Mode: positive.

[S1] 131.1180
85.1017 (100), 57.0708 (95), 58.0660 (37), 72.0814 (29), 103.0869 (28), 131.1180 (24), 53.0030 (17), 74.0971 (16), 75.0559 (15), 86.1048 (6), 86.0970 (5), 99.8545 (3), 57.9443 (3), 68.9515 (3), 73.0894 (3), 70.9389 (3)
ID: C6H15N2O+; most likely C6H14N2O as [M+H]+. No structure assigned. (p = 0.93). Retention 481 s.
Candidates for C6H14N2O [M+H]+, with the chance of each: N-butyl-N-ethylnitrous amide, CCCCN(CC)N=O 0.31 | none of these 0.69
Peak formulas, by exact mass: 53.0030 = C3HO+ (C3H14N2 lost) | 57.0708 = C4H9+ (C2H6N2O lost) | 58.0660 = C3H8N+ (C3H7NO lost) | 72.0814 = C4H10N+ (C2H5NO lost) | 74.0971 = C4H12N+ (C2H3NO lost) | 75.0559 = C2H7N2O+ (C4H8 lost) | 86.0970 = C5H12N+ (CH3NO lost) | 103.0869 = C4H11N2O+ (C2H4 lost) | 131.1180 = precursor

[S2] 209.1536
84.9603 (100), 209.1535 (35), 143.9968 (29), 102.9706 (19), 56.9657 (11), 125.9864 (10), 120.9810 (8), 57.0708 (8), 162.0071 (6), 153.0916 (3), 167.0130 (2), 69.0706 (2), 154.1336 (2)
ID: The ion is C13H21O2+. This ion alone may not settle the call. Some main peaks are unassigned, so the spectrum may be mixed. Retention 483 s.

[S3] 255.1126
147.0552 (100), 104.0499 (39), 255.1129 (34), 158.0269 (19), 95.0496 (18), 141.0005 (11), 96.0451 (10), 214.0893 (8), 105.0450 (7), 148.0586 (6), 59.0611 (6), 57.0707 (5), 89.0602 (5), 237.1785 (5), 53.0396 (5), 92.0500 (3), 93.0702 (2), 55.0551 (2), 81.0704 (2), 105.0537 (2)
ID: Ion formula probably C15H15N2O2+. (p = 0.65). Retention 483 s.
Peak formulas, by exact mass: 53.0396 = C4H5+ | 57.0707 = C4H9+ | 59.0611 = C2H7N2+ | 95.0496 = C6H7O+ | 96.0451 = C5H6NO+ | 104.0499 = C7H6N+ | 105.0450 = C6H5N2+ | 147.0552 = C8H7N2O+ | 255.1129 = precursor

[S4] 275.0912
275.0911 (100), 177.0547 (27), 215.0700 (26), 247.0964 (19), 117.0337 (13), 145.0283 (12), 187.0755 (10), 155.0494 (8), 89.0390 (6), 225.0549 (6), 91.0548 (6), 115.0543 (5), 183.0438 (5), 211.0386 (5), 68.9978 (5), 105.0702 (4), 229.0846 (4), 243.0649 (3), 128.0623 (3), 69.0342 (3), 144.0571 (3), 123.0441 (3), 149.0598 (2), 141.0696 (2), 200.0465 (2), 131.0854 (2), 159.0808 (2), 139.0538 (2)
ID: [M+H]+ of C15H14O5; a weak lead is 11-Methoxynoryangonin, COc1cc(C=Cc2ccc(O)c(OC)c2)oc(=O)c1 or something close to it. Class: Kavalactones. (p = 0.52). Retention 485 s.
Candidates for C15H14O5 [M+H]+, with the chance of each: 11-Methoxynoryangonin, COc1cc(C=Cc2ccc(O)c(OC)c2)oc(=O)c1 0.28 | 11-Hydroxyyangonin, COc1cc(C=Cc2ccc(OC)c(O)c2)oc(=O)c1 0.09 | none of these 0.63
Peak formulas, by exact mass: 68.9978 = C3HO2+ | 69.0342 = C4H5O+ | 89.0390 = C7H5+ | 91.0548 = C7H7+ | 105.0702 = C8H9+ | 115.0543 = C9H7+ | 117.0337 = C8H5O+ | 123.0441 = C7H7O2+ | 131.0854 = C10H11+ | 139.0538 = C11H7+ | 141.0696 = C11H9+ | 145.0283 = C9H5O2+ | 149.0598 = C9H9O2+ | 155.0494 = C11H7O+ | 159.0808 = C11H11O+ | 177.0547 = C10H9O3+ (C5H6O2 lost) | 183.0438 = C12H7O2+ (C3H8O3 lost) | 187.0755 = C12H11O2+ (C3H4O3 lost) | 211.0386 = C13H7O3+ (C2H8O2 lost) | 215.0700 = C13H11O3+ (C2H4O2 lost) | 225.0549 = C14H9O3+ (CH6O2 lost) | 243.0649 = C14H11O4+ (CH4O lost) | 247.0964 = C14H15O4+ (CO lost) | 275.0911 = precursor

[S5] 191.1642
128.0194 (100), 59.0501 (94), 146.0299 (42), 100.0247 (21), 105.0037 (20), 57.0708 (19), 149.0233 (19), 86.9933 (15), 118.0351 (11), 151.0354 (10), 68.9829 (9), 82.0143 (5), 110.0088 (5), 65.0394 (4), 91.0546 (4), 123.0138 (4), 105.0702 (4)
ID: C10H23O3+; most likely C10H22O3 as [M+H]+. No structure assigned. Some main peaks are unassigned, so the spectrum may be mixed. Retention 488 s.

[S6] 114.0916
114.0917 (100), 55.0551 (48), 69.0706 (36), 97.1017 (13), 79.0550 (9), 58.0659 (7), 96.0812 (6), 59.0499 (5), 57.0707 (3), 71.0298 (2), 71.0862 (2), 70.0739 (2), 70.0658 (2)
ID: Likely Caprolactam, OC1=NCCCCC1 (C6H11NO, [M+H]+). (p = 0.78). Retention 490 s.
Candidates for C6H11NO [M+H]+, with the chance of each: Caprolactam, OC1=NCCCCC1 0.78 | none of these 0.22
Peak formulas, by exact mass: 55.0551 = C4H7+ (C2H5NO lost) | 57.0707 = C4H9+ (C2H3NO lost) | 58.0659 = C3H8N+ (C3H4O lost) | 59.0499 = C3H7O+ (C3H5N lost) | 69.0706 = C5H9+ (CH3NO lost) | 71.0862 = C5H11+ (HNCO lost) | 79.0550 = C6H7+ (H2O + NH3 lost) | 96.0812 = C6H10N+ (H2O lost) | 114.0917 = precursor

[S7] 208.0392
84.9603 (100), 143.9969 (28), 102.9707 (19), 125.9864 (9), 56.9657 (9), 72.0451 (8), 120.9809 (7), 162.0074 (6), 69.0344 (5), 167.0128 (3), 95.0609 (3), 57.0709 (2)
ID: Likely inorganic or metal-containing ion. (p = 0.80). Retention 495 s.

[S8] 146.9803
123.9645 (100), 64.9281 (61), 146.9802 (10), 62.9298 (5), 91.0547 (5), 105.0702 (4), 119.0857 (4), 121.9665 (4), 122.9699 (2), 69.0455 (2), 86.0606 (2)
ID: Likely inorganic or metal-containing ion. (p = 0.80). Retention 497 s.

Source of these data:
Species named by the depositors: Water
Preparation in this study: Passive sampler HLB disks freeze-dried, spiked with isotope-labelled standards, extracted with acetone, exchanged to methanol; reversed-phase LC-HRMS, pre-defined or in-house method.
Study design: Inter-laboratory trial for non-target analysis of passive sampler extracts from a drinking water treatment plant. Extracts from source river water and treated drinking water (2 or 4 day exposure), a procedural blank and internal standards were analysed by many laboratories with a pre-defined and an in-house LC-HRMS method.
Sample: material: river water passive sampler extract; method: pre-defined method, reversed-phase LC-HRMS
Keywords: Network
Repository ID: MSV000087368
